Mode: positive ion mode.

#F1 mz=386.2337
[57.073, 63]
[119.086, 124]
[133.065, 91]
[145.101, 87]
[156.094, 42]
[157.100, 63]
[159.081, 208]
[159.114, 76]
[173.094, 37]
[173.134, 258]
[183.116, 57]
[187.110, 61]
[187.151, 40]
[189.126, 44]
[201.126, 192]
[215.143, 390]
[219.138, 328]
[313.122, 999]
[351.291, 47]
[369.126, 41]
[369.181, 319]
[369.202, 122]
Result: Fragments with one fitting formula: 173.134 C13H17+, 145.101 C11H13+, 119.086 C9H11+. RT 1.1 min.

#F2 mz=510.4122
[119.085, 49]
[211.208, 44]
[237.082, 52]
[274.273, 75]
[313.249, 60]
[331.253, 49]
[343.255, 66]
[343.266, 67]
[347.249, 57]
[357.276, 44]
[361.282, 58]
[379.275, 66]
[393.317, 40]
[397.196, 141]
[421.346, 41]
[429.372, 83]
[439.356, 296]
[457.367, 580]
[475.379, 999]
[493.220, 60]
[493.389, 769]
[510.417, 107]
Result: Mass differences fit NH3 to 493.389, H2O + NH3 to 475.379. Formula candidates: C30H56NO5+, score 0.53. If right, neutral C30H52O5, [M+NH4]+. If C30H56NO5+: fragment formulas: 493.389 C30H53O5+, 475.379 C30H51O4+, 457.367 C30H49O3+, 439.356 C30H47O2+, 429.372 C29H49O2+, 421.346 C30H45O+, 393.317 C28H41O+. RT 1.2 min.

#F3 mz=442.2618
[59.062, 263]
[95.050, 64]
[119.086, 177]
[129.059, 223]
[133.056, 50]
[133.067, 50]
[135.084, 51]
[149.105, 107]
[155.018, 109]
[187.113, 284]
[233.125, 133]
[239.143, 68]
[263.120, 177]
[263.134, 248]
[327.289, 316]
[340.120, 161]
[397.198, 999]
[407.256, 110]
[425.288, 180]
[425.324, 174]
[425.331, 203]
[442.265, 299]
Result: Fragments with one fitting formula: 119.086 C9H11+, 95.050 C6H7O+. RT 1.2 min.

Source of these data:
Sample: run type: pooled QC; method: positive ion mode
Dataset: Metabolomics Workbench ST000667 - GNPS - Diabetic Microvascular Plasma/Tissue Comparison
